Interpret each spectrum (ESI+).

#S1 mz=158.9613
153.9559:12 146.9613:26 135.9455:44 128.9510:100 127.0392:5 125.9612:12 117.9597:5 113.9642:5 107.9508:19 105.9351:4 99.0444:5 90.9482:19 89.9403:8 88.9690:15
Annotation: Reads as inorganic or metal-containing ion. Confidence 0.80. Eluted at 2.8 min.

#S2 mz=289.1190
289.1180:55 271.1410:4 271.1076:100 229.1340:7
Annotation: C15H17N2O4+; most likely C15H16N2O4 as [M+H]+. No structure assigned. Confidence 0.75. Eluted at 2.8 min.
Peak assignments: 271.1076: C15H15N2O3+ (loss of H2O); 289.1180: C15H17N2O4+ (precursor)

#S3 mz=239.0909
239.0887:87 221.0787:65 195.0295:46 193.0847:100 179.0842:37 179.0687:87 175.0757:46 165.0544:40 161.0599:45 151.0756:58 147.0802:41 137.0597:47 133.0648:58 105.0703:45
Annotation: Precursor loses CH2O2 + H2O to 175.0757. Fragments with one fitting formula: 105.0703 C8H9+. Eluted at 2.9 min.

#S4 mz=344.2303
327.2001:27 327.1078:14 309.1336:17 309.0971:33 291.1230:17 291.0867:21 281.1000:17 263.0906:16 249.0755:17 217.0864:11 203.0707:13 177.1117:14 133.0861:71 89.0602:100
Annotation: Likely heptaethylene glycol, OCCOCCOCCOCCOCCOCCOCCO or a close isomer (C14H30O8, [M+NH4]+). Eluted at 2.9 min.

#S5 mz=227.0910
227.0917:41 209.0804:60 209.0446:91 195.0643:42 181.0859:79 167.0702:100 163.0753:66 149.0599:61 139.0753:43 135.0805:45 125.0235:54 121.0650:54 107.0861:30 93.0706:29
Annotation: C11H15O5+; most likely C11H14O5 as [M+H]+. No structure assigned. Confidence 0.89. Eluted at 2.9 min.
Peak assignments: 93.0706: C7H9+; 107.0861: C8H11+; 121.0650: C8H9O+; 125.0235: C6H5O3+; 135.0805: C9H11O+ (loss of C2H4O4); 139.0753: C8H11O2+ (loss of C3H4O3); 149.0599: C9H9O2+ (loss of C2H6O3); 163.0753: C10H11O2+ (loss of CH2O2 + H2O); 167.0702: C9H11O3+ (loss of C2H4O2); 181.0859: C10H13O3+ (loss of CH2O2); 209.0804: C11H13O4+ (loss of H2O); 227.0917: C11H15O5+ (precursor)

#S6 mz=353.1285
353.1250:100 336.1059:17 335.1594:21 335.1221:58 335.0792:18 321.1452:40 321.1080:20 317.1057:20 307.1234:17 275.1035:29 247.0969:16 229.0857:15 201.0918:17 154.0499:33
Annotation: Precursor loses CH2O2 to 307.1234. Eluted at 2.9 min.

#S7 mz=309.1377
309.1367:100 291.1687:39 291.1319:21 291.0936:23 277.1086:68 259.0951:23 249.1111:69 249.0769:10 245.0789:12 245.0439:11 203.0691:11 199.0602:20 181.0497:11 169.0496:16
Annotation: No confident match or formula. Eluted at 2.9 min.

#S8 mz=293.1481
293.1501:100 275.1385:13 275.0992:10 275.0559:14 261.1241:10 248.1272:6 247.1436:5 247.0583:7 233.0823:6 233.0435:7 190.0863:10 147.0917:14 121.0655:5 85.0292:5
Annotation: Best ion formula, uncertain: C15H21N2O4+. A better scan would help confirm this. Confidence 0.84. Eluted at 3.0 min.
Peak assignments: 85.0292: C4H5O2+; 121.0655: C8H9O+; 147.0917: C9H11N2+; 190.0863: C11H12NO2+; 233.0823: C13H13O4+ (loss of C2H8N2); 247.1436: C14H19N2O2+ (loss of CH2O2); 261.1241: C14H17N2O3+ (loss of CH4O); 275.1385: C15H19N2O3+ (loss of H2O); 293.1501: C15H21N2O4+ (precursor)
Structure candidates for C15H20N2O4 [M+H]+, most likely first: Bripiodionen, CC(C)C1OC(=C2C(=O)C(CC(N)=O)N=C2O)C=CC1C 12%; Epiderstatin, CC1CC(C)C(O)=NC1=CC(=O)CC1CC(=O)N=C(O)C1 9%; CC1CC(C)C(O)=C(C(=N)CC2CC(=O)NC(=O)C2)C1=O 3%; other 76%

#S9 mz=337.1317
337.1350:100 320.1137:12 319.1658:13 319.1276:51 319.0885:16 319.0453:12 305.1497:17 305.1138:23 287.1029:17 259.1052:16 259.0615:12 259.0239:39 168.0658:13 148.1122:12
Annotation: Fragments with one fitting formula: 148.1122 C10H14N+. Eluted at 3.0 min.

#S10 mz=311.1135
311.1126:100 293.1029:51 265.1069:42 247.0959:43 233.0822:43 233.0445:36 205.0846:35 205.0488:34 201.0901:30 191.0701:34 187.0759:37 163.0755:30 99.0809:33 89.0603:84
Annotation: Precursor loses H2O to 293.1029. Formula candidates: C15H19O7+ (score 0.57, explains 68%). If right, neutral C15H18O7, [M+H]+. Assuming C15H19O7+: assigned ions: 293.1029 C15H17O6+, 265.1069 C14H17O5+, 247.0959 C14H15O4+, 233.0822 C13H13O4+, 233.0445 C12H9O5+, 191.0701 C11H11O3+, 187.0759 C12H11O2+, 163.0755 C10H11O2+, 99.0809 C6H11O+, 89.0603 C4H9O2+. Eluted at 3.1 min.

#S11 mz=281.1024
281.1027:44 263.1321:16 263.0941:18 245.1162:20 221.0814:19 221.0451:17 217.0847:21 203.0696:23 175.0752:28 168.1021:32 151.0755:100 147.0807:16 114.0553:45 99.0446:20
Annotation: The ion is C14H17O6+. A better scan would help confirm this. Eluted at 3.1 min.

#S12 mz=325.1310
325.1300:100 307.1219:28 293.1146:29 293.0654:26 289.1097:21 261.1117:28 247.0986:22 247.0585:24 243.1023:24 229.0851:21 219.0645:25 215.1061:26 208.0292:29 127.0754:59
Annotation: Precursor loses H2O to 307.1219, 2 H2O to 289.1097. Eluted at 3.1 min.

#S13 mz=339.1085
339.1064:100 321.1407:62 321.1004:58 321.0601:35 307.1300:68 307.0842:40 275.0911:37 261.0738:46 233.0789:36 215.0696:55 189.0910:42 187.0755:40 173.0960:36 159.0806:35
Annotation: Best ion formula, uncertain: C16H19O8+. A better scan would help confirm this. Confidence 0.81. Eluted at 3.1 min.
Peak assignments: 159.0806: C11H11O+; 173.0960: C12H13O+; 187.0755: C12H11O2+; 189.0910: C12H13O2+; 275.0911: C15H15O5+ (loss of CH2O2 + H2O); 339.1064: C16H19O8+ (precursor)
Structure candidates for C16H18O8 [M+H]+, most likely first: COC(=O)C1(O)OC2CC13C(=CC(=O)C3C)C1(C)COC(=O)C21O 21%; other 79%

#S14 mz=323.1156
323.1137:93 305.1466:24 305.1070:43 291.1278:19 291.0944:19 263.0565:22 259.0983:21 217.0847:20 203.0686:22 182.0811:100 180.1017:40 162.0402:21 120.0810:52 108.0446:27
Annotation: Precursor loses H2O to 305.1070. Fragments with one fitting formula: 120.0810 C8H10N+. Eluted at 3.1 min.

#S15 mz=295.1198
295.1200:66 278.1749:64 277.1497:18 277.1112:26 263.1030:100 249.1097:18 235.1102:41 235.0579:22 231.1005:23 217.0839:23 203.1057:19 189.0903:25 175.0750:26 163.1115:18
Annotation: Precursor loses H2O to 277.1112. Eluted at 3.1 min.

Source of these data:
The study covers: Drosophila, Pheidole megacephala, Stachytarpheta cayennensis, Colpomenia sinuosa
MS platform: Q Exactive
Method: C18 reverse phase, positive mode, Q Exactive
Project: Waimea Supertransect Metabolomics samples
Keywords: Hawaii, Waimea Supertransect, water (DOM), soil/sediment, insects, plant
